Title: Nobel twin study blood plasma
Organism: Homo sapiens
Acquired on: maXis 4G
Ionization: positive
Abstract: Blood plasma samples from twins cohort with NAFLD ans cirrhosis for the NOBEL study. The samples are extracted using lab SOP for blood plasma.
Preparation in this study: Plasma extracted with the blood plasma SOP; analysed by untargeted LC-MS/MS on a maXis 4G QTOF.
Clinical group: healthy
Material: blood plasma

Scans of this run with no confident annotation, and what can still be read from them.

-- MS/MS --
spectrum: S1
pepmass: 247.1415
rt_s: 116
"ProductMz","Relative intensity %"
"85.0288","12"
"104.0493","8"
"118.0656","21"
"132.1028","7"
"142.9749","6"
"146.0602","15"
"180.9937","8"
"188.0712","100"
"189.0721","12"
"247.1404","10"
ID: Small ions: 85.0288 C4H5O2+.

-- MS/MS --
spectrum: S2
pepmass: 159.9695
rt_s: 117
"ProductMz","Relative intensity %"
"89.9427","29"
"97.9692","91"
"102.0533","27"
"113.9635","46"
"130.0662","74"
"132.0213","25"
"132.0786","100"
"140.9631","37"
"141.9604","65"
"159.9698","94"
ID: Best ion formula, uncertain: C4H2NO4S+. A better scan would help confirm this.

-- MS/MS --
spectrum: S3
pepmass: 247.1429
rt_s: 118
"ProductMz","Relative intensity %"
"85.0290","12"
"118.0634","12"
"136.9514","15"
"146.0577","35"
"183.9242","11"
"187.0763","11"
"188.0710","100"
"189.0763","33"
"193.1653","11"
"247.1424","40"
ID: Small ions: 85.0290 C4H5O2+.

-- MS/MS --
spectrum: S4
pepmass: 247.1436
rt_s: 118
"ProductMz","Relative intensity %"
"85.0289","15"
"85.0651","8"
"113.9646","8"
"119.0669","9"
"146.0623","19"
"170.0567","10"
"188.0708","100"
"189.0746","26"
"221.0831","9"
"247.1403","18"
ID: The ion is C14H19N2O2+. A better scan would help confirm this.
Annotated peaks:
188.0708 = C11H10NO2+ loss of C3H9N
85.0651 = C5H9O+
85.0289 = C4H5O2+

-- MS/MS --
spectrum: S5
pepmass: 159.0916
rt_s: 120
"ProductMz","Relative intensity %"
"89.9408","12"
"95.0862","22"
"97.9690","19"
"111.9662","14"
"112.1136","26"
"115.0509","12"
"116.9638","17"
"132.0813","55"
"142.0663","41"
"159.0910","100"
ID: Best ion formula, uncertain: C10H11N2+. May be an in-source fragment.

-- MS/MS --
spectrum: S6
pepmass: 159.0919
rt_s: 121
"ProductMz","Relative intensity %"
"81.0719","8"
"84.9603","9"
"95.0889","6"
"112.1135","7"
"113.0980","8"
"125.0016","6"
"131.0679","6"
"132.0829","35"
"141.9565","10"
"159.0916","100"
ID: The ion is C10H11N2+. May be an in-source fragment.

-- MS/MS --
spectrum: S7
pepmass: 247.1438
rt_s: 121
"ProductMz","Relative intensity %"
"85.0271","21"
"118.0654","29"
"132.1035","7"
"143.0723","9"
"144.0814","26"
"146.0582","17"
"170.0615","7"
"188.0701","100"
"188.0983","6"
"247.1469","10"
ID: Best ion formula, uncertain: C14H19N2O2+.
Annotated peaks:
247.1469 = C14H19N2O2+ (precursor)
188.0701 = C11H10NO2+ loss of C3H9N
144.0814 = C10H10N+
118.0654 = C8H8N+

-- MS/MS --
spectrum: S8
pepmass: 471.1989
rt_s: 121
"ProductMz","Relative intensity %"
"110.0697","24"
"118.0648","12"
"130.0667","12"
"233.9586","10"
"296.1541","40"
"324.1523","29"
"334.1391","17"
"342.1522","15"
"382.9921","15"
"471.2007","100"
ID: Best ion formula, uncertain: C22H27N6O6+.

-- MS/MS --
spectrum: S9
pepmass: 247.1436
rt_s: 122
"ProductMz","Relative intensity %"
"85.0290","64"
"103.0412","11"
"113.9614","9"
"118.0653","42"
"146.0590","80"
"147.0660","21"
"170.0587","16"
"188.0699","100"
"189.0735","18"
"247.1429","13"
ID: The ion is C14H19N2O2+. A better scan would help confirm this.
Annotated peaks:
247.1429 = C14H19N2O2+ (precursor)
188.0699 = C11H10NO2+ loss of C3H9N
118.0653 = C8H8N+
103.0412 = C7H5N+•
85.0290 = C4H5O2+

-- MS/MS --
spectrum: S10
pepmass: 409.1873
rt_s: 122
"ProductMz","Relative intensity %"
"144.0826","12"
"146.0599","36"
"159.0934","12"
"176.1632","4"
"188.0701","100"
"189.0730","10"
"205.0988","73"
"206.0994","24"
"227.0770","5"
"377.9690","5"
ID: The ion is C22H25N4O4+. A better scan would help confirm this.
Annotated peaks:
227.0770 = C8H11N4O4+
188.0701 = C11H10NO2+
146.0599 = C9H8NO+

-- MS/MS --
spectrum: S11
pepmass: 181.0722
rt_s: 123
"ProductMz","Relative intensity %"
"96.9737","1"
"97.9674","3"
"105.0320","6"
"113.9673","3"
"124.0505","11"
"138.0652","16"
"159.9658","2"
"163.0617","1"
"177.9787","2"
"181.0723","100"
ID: The ion is C7H9N4O2+. A better scan would help confirm this.

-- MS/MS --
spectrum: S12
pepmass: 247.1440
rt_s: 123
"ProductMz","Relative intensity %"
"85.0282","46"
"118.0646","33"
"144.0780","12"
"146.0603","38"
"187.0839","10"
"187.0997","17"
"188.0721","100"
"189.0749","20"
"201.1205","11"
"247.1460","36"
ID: The ion is C14H19N2O2+.

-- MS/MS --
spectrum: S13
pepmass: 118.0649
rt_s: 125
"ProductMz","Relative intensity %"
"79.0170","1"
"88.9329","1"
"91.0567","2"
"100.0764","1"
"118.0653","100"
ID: The ion is C8H8N+. A better scan would help confirm this.

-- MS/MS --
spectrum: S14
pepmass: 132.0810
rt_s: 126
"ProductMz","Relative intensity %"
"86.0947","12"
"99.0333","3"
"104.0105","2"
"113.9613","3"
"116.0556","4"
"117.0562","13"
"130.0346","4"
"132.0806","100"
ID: The ion is C9H10N+. A better scan would help confirm this.

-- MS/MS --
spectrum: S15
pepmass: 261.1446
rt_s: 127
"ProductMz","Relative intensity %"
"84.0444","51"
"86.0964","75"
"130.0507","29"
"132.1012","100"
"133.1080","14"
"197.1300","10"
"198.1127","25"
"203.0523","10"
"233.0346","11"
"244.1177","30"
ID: Likely gamma-Glutamylleucine, CC(C)CC(NC(=O)CCC(N)C(=O)O)C(=O)O or a close isomer (C11H20N2O5, [M+H]+). A better scan would help confirm this.
Annotated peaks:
244.1177 = C11H18NO5+ loss of NH3
198.1127 = C10H16NO3+ loss of CH5NO2
132.1012 = C6H14NO2+
130.0507 = C5H8NO3+
86.0964 = C5H12N+
84.0444 = C4H6NO+
Possible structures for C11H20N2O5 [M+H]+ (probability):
gamma-Glutamylleucine, CC(C)CC(NC(=O)CCC(N)C(=O)O)C(=O)O, p=39%
gamma-Glu-Ile, CCC(C)C(NC(=O)CCC(N)C(=O)O)C(=O)O, p=16%
Glu-Leu, CC(C)CC(NC(=O)C(N)CCC(=O)O)C(=O)O, p=3%
2-[[(4S)-4-amino-4-carboxybutanoyl]amino]hexanoic acid, CCCCC(NC(=O)CCC(N)C(=O)O)C(=O)O, p=3%
not listed, p=39%

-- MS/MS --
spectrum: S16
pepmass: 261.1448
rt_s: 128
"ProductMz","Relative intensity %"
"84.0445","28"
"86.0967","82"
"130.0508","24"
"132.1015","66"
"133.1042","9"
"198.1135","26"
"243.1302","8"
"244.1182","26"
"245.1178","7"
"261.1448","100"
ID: Tentatively gamma-Glutamylleucine, CC(C)CC(NC(=O)CCC(N)C(=O)O)C(=O)O or a related isomer (C11H20N2O5, [M+H]+). Class: Carboxylic acids and derivatives.
Annotated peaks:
261.1448 = C11H21N2O5+ (precursor)
244.1182 = C11H18NO5+ loss of NH3
198.1135 = C10H16NO3+ loss of CH5NO2
132.1015 = C6H14NO2+
130.0508 = C5H8NO3+
86.0967 = C5H12N+
84.0445 = C4H6NO+
Possible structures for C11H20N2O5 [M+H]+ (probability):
gamma-Glutamylleucine, CC(C)CC(NC(=O)CCC(N)C(=O)O)C(=O)O, p=55%
gamma-Glu-Ile, CCC(C)C(NC(=O)CCC(N)C(=O)O)C(=O)O, p=15%
2-[[(4S)-4-amino-4-carboxybutanoyl]amino]hexanoic acid, CCCCC(NC(=O)CCC(N)C(=O)O)C(=O)O, p=8%
not listed, p=22%

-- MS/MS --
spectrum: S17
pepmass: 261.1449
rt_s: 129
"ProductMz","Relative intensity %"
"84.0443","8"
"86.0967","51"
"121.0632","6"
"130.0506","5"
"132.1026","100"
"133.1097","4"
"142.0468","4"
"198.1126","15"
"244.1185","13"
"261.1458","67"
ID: Tentatively gamma-Glutamylleucine, CC(C)CC(NC(=O)CCC(N)C(=O)O)C(=O)O or a related isomer (C11H20N2O5, [M+H]+). Class: Carboxylic acids and derivatives.
Annotated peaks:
261.1458 = C11H21N2O5+ (precursor)
244.1185 = C11H18NO5+ loss of NH3
198.1126 = C10H16NO3+ loss of CH5NO2
132.1026 = C6H14NO2+
130.0506 = C5H8NO3+
86.0967 = C5H12N+
84.0443 = C4H6NO+
Possible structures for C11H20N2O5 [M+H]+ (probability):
gamma-Glutamylleucine, CC(C)CC(NC(=O)CCC(N)C(=O)O)C(=O)O, p=54%
gamma-Glu-Ile, CCC(C)C(NC(=O)CCC(N)C(=O)O)C(=O)O, p=15%
2-[[(4S)-4-amino-4-carboxybutanoyl]amino]hexanoic acid, CCCCC(NC(=O)CCC(N)C(=O)O)C(=O)O, p=8%
not listed, p=23%

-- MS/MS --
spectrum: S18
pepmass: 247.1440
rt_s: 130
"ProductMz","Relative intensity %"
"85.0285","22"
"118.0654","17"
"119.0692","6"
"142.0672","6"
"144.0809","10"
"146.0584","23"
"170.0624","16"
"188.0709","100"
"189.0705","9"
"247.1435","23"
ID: The ion is C14H19N2O2+. A better scan would help confirm this.
Annotated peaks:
247.1435 = C14H19N2O2+ (precursor)
188.0709 = C11H10NO2+ loss of C3H9N
144.0809 = C10H10N+
118.0654 = C8H8N+
85.0285 = C4H5O2+

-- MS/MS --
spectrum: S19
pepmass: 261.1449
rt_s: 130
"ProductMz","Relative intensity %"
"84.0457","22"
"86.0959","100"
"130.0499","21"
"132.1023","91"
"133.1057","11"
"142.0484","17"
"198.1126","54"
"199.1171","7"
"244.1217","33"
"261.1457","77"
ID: Tentatively gamma-Glutamylleucine, CC(C)CC(NC(=O)CCC(N)C(=O)O)C(=O)O or a related isomer (C11H20N2O5, [M+H]+). A better scan would help confirm this.
Annotated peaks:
261.1457 = C11H21N2O5+ (precursor)
198.1126 = C10H16NO3+ loss of CH5NO2
132.1023 = C6H14NO2+
130.0499 = C5H8NO3+
86.0959 = C5H12N+
Possible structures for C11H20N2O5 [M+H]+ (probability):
gamma-Glutamylleucine, CC(C)CC(NC(=O)CCC(N)C(=O)O)C(=O)O, p=39%
gamma-Glu-Ile, CCC(C)C(NC(=O)CCC(N)C(=O)O)C(=O)O, p=23%
2-[[(4S)-4-amino-4-carboxybutanoyl]amino]hexanoic acid, CCCCC(NC(=O)CCC(N)C(=O)O)C(=O)O, p=5%
not listed, p=33%

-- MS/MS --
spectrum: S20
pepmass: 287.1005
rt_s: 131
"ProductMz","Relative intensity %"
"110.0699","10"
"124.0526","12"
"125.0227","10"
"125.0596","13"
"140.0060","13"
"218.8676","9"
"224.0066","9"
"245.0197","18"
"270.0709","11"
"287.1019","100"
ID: Best ion formula, uncertain: C13H16N2NaO4+. A better scan would help confirm this.

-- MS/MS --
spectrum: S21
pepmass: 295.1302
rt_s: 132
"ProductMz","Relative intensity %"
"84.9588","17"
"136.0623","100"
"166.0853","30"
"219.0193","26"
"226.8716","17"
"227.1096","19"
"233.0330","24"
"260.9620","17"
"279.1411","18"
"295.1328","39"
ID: Best ion formula, uncertain: C14H19N2O5+. A better scan would help confirm this. Some main peaks are unassigned, so the spectrum may be mixed.

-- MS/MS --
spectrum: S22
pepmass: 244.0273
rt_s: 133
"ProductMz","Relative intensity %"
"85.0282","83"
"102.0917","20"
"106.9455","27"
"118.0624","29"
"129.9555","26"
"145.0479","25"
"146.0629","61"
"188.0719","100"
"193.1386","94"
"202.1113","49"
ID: Small ions: 85.0282 C4H5O2+.

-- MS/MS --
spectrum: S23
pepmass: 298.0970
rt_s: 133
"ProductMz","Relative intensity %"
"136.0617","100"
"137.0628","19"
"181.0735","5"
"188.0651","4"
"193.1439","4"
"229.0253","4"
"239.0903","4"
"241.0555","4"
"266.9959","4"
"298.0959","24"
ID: C11H16N5O3S+; most likely C11H15N5O3S as [M+H]+. No structure assigned.
Annotated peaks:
298.0959 = C11H16N5O3S+ (precursor)
136.0617 = C5H6N5+

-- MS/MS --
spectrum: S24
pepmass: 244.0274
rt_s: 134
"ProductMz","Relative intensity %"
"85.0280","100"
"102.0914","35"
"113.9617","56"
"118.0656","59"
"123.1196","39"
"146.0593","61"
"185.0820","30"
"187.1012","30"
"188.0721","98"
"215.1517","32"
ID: Small ions: 118.0656 C8H8N+, 85.0280 C4H5O2+.

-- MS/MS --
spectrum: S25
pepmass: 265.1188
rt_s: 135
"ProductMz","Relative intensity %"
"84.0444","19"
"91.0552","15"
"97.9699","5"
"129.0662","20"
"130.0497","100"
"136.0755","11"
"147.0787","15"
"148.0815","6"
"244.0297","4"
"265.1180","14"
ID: [M+H]+ of C13H16N2O4; best candidate, uncertain: Phenylacetylglutamine, NC(=O)CCC(NC(=O)Cc1ccccc1)C(=O)O. Class: Carboxylic acids and derivatives. A better scan would help confirm this.
Annotated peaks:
265.1180 = C13H17N2O4+ (precursor)
136.0755 = C8H10NO+
130.0497 = C5H8NO3+
129.0662 = C5H9N2O2+
91.0552 = C7H7+
84.0444 = C4H6NO+
Possible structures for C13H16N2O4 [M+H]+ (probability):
Phenylacetylglutamine, NC(=O)CCC(NC(=O)Cc1ccccc1)C(=O)O, p=54%
not listed, p=46%

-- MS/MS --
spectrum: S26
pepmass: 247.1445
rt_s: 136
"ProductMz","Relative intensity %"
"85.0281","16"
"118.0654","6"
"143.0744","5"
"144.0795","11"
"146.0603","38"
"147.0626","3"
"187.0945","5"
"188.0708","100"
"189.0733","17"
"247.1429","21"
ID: The ion is C14H19N2O2+. A better scan would help confirm this.
Annotated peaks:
247.1429 = C14H19N2O2+ (precursor)
188.0708 = C11H10NO2+ loss of C3H9N
146.0603 = C9H8NO+
118.0654 = C8H8N+
85.0281 = C4H5O2+

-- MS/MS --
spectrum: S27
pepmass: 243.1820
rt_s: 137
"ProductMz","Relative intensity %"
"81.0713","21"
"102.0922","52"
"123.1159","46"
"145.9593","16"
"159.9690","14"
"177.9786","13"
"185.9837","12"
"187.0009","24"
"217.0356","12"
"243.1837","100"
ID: Unassigned.

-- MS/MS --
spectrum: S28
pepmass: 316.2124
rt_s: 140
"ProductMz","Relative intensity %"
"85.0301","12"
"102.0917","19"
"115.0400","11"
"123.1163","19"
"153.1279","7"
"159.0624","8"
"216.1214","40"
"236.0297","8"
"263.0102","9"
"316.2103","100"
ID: C16H30NO5+; most likely C16H29NO5 as [M+H]+. No structure assigned.

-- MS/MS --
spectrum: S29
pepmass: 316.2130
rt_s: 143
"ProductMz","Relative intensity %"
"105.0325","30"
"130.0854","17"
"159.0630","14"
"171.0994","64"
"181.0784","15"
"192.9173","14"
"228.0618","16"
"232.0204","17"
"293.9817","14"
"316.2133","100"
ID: Best ion formula, uncertain: C16H30NO5+. A better scan would help confirm this. Some main peaks are unassigned, so the spectrum may be mixed.

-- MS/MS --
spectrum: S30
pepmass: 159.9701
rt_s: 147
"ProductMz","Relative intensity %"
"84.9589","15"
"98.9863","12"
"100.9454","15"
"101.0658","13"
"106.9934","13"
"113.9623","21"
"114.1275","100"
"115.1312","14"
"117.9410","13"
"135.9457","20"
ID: Best ion formula, uncertain: C4H2NO4S+. A better scan would help confirm this. Some main peaks are unassigned, so the spectrum may be mixed.
